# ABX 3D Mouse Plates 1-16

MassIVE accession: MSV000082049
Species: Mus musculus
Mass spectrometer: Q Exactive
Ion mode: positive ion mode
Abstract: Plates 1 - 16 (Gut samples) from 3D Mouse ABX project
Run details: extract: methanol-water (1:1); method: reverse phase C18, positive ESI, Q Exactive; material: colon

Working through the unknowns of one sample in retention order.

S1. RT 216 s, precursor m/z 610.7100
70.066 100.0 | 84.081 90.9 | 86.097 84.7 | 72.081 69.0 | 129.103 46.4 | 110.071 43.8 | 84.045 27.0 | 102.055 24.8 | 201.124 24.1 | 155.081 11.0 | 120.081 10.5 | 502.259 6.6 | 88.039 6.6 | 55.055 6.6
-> Fragments with one fitting formula: 129.103 C6H13N2O+, 120.081 C8H10N+, 110.071 C5H8N3+, 102.055 C4H8NO2+, 88.039 C3H6NO2+, 86.097 C5H12N+, 84.081 C5H10N+, 84.045 C4H6NO+, 72.081 C4H10N+, 70.066 C4H8N+, 55.055 C4H7+. Often a marker: 110.071 (histidine immonium), 86.097 (leucine or isoleucine immonium), 84.081 (lysine or pipecolate immonium); isomers are possible.

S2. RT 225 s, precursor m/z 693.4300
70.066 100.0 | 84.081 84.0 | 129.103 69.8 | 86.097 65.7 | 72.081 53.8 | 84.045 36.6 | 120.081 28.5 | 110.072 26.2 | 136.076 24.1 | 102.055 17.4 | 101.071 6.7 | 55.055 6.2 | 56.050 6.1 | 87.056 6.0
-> Fragments with one fitting formula: 136.076 C8H10NO+, 129.103 C6H13N2O+, 120.081 C8H10N+, 110.072 C5H8N3+, 102.055 C4H8NO2+, 101.071 C4H9N2O+, 87.056 C3H7N2O+, 86.097 C5H12N+, 84.081 C5H10N+, 84.045 C4H6NO+, 72.081 C4H10N+, 70.066 C4H8N+, 56.050 C3H6N+, 55.055 C4H7+. Often a marker: 136.076 (tyrosine immonium), 120.081 (phenylalanine immonium), 110.072 (histidine immonium); isomers are possible.

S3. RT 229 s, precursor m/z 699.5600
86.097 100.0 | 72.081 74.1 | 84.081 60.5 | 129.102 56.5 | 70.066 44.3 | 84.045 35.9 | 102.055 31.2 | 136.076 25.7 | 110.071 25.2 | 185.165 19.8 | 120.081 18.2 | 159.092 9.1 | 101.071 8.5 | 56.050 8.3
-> Fragments with one fitting formula: 159.092 C10H11N2+, 136.076 C8H10NO+, 129.102 C6H13N2O+, 120.081 C8H10N+, 110.071 C5H8N3+, 102.055 C4H8NO2+, 101.071 C4H9N2O+, 86.097 C5H12N+, 84.081 C5H10N+, 84.045 C4H6NO+, 72.081 C4H10N+, 70.066 C4H8N+, 56.050 C3H6N+. Often a marker: 136.076 (tyrosine immonium), 120.081 (phenylalanine immonium), 110.071 (histidine immonium); isomers are possible.

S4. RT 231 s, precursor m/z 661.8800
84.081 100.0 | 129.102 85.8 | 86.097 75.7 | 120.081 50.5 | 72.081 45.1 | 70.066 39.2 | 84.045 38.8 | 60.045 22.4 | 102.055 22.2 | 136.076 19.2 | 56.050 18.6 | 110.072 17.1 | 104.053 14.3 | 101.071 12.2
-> Fragments with one fitting formula: 136.076 C8H10NO+, 129.102 C6H13N2O+, 120.081 C8H10N+, 110.072 C5H8N3+, 102.055 C4H8NO2+, 101.071 C4H9N2O+, 86.097 C5H12N+, 84.081 C5H10N+, 84.045 C4H6NO+, 72.081 C4H10N+, 70.066 C4H8N+, 60.045 C2H6NO+, 56.050 C3H6N+. Often a marker: 136.076 (tyrosine immonium), 120.081 (phenylalanine immonium), 110.072 (histidine immonium); isomers are possible.

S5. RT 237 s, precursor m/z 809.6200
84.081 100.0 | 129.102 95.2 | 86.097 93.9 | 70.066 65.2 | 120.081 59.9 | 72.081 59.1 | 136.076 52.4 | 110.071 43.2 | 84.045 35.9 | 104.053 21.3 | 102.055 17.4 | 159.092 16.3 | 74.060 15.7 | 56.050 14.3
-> Fragments with one fitting formula: 159.092 C10H11N2+, 136.076 C8H10NO+, 129.102 C6H13N2O+, 120.081 C8H10N+, 110.071 C5H8N3+, 102.055 C4H8NO2+, 86.097 C5H12N+, 84.081 C5H10N+, 84.045 C4H6NO+, 74.060 C3H8NO+, 72.081 C4H10N+, 70.066 C4H8N+, 56.050 C3H6N+. Often a marker: 159.092 (tryptophan immonium), 136.076 (tyrosine immonium), 120.081 (phenylalanine immonium); isomers are possible.

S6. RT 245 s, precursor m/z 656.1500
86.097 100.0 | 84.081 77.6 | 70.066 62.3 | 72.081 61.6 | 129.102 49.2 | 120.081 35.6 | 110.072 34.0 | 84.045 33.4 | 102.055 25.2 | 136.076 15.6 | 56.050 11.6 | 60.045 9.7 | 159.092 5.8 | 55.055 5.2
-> Fragments with one fitting formula: 159.092 C10H11N2+, 136.076 C8H10NO+, 129.102 C6H13N2O+, 120.081 C8H10N+, 110.072 C5H8N3+, 102.055 C4H8NO2+, 86.097 C5H12N+, 84.081 C5H10N+, 84.045 C4H6NO+, 72.081 C4H10N+, 70.066 C4H8N+, 60.045 C2H6NO+, 56.050 C3H6N+, 55.055 C4H7+. Often a marker: 136.076 (tyrosine immonium), 120.081 (phenylalanine immonium), 110.072 (histidine immonium); isomers are possible.

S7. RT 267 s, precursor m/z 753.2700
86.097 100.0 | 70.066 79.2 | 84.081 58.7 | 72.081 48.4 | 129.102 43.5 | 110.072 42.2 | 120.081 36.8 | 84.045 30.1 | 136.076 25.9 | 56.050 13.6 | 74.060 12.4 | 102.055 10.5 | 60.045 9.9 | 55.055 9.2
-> Fragments with one fitting formula: 136.076 C8H10NO+, 129.102 C6H13N2O+, 120.081 C8H10N+, 110.072 C5H8N3+, 102.055 C4H8NO2+, 86.097 C5H12N+, 84.081 C5H10N+, 84.045 C4H6NO+, 74.060 C3H8NO+, 72.081 C4H10N+, 70.066 C4H8N+, 60.045 C2H6NO+, 56.050 C3H6N+, 55.055 C4H7+. Often a marker: 136.076 (tyrosine immonium), 120.081 (phenylalanine immonium), 110.072 (histidine immonium); isomers are possible.

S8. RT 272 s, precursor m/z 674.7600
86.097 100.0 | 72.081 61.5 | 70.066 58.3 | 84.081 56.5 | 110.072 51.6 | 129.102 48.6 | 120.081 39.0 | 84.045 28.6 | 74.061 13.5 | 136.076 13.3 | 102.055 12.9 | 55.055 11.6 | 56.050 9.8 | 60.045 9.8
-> Fragments with one fitting formula: 136.076 C8H10NO+, 129.102 C6H13N2O+, 120.081 C8H10N+, 110.072 C5H8N3+, 102.055 C4H8NO2+, 86.097 C5H12N+, 84.081 C5H10N+, 84.045 C4H6NO+, 74.061 C3H8NO+, 72.081 C4H10N+, 70.066 C4H8N+, 60.045 C2H6NO+, 56.050 C3H6N+, 55.055 C4H7+. Often a marker: 120.081 (phenylalanine immonium), 110.072 (histidine immonium), 86.097 (leucine or isoleucine immonium); isomers are possible.

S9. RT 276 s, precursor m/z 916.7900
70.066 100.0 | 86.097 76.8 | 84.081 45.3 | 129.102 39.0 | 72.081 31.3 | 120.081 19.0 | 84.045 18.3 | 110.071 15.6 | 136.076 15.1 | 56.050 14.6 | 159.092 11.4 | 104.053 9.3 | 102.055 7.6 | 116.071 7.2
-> Fragments with one fitting formula: 159.092 C10H11N2+, 136.076 C8H10NO+, 129.102 C6H13N2O+, 120.081 C8H10N+, 116.071 C5H10NO2+, 110.071 C5H8N3+, 102.055 C4H8NO2+, 86.097 C5H12N+, 84.081 C5H10N+, 84.045 C4H6NO+, 72.081 C4H10N+, 70.066 C4H8N+, 56.050 C3H6N+. Often a marker: 136.076 (tyrosine immonium), 120.081 (phenylalanine immonium), 110.071 (histidine immonium); isomers are possible.

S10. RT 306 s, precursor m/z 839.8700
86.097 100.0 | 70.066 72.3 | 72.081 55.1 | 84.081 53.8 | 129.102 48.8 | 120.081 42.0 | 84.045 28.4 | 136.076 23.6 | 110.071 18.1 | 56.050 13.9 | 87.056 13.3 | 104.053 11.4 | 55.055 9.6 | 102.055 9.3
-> Fragments with one fitting formula: 136.076 C8H10NO+, 129.102 C6H13N2O+, 120.081 C8H10N+, 110.071 C5H8N3+, 102.055 C4H8NO2+, 87.056 C3H7N2O+, 86.097 C5H12N+, 84.081 C5H10N+, 84.045 C4H6NO+, 72.081 C4H10N+, 70.066 C4H8N+, 56.050 C3H6N+, 55.055 C4H7+. Often a marker: 136.076 (tyrosine immonium), 120.081 (phenylalanine immonium), 110.071 (histidine immonium); isomers are possible.

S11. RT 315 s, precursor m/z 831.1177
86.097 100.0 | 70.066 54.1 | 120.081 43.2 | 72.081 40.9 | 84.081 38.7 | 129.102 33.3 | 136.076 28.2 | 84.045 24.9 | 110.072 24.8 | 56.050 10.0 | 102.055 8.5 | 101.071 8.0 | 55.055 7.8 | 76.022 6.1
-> Fragments with one fitting formula: 136.076 C8H10NO+, 129.102 C6H13N2O+, 120.081 C8H10N+, 110.072 C5H8N3+, 102.055 C4H8NO2+, 101.071 C4H9N2O+, 86.097 C5H12N+, 84.081 C5H10N+, 84.045 C4H6NO+, 72.081 C4H10N+, 70.066 C4H8N+, 56.050 C3H6N+, 55.055 C4H7+. Often a marker: 136.076 (tyrosine immonium), 120.081 (phenylalanine immonium), 110.072 (histidine immonium); isomers are possible.

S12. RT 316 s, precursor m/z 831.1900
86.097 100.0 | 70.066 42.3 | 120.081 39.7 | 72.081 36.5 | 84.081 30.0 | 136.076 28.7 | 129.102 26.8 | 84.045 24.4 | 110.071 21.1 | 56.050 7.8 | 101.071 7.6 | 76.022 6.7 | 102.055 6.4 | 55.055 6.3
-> Fragments with one fitting formula: 136.076 C8H10NO+, 129.102 C6H13N2O+, 120.081 C8H10N+, 110.071 C5H8N3+, 102.055 C4H8NO2+, 101.071 C4H9N2O+, 86.097 C5H12N+, 84.081 C5H10N+, 84.045 C4H6NO+, 72.081 C4H10N+, 70.066 C4H8N+, 56.050 C3H6N+, 55.055 C4H7+. Often a marker: 136.076 (tyrosine immonium), 120.081 (phenylalanine immonium), 110.071 (histidine immonium); isomers are possible.

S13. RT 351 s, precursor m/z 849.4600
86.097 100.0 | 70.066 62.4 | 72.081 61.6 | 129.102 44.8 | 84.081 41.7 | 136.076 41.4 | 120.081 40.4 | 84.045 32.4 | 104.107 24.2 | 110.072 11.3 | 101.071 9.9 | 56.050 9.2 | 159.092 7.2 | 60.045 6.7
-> Fragments with one fitting formula: 159.092 C10H11N2+, 136.076 C8H10NO+, 129.102 C6H13N2O+, 120.081 C8H10N+, 110.072 C5H8N3+, 104.107 C5H14NO+, 101.071 C4H9N2O+, 86.097 C5H12N+, 84.081 C5H10N+, 84.045 C4H6NO+, 72.081 C4H10N+, 70.066 C4H8N+, 60.045 C2H6NO+, 56.050 C3H6N+. Often a marker: 136.076 (tyrosine immonium), 120.081 (phenylalanine immonium), 104.107 (choline); isomers are possible.

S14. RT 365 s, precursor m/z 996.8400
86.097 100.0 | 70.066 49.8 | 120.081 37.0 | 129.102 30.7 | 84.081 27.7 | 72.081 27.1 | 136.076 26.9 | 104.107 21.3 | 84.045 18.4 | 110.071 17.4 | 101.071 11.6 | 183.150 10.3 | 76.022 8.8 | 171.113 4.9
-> Fragments with one fitting formula: 136.076 C8H10NO+, 129.102 C6H13N2O+, 120.081 C8H10N+, 110.071 C5H8N3+, 104.107 C5H14NO+, 101.071 C4H9N2O+, 86.097 C5H12N+, 84.081 C5H10N+, 84.045 C4H6NO+, 72.081 C4H10N+, 70.066 C4H8N+. Often a marker: 136.076 (tyrosine immonium), 120.081 (phenylalanine immonium), 110.071 (histidine immonium); isomers are possible.

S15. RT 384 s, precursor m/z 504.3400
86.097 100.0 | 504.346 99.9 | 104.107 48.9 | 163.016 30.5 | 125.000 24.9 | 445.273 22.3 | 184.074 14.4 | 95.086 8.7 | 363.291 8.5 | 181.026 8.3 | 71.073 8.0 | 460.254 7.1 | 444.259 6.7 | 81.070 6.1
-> Fragments with one fitting formula: 104.107 C5H14NO+, 95.086 C7H11+, 86.097 C5H12N+, 81.070 C6H9+. Often a marker: 104.107 (choline); isomers are possible.

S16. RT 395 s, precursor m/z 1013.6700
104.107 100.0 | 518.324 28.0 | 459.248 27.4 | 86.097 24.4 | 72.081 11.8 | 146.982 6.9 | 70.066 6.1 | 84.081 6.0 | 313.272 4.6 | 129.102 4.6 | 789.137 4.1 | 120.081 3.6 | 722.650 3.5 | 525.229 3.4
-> Fragments with one fitting formula: 104.107 C5H14NO+, 86.097 C5H12N+, 84.081 C5H10N+, 72.081 C4H10N+, 70.066 C4H8N+. Often a marker: 104.107 (choline), 86.097 (leucine or isoleucine immonium); isomers are possible.

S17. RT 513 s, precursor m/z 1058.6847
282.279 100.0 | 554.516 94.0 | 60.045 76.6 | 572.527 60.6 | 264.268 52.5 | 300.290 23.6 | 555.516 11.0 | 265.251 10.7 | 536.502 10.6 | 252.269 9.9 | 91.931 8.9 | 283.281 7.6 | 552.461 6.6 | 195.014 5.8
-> Fragments with one fitting formula: 60.045 C2H6NO+.
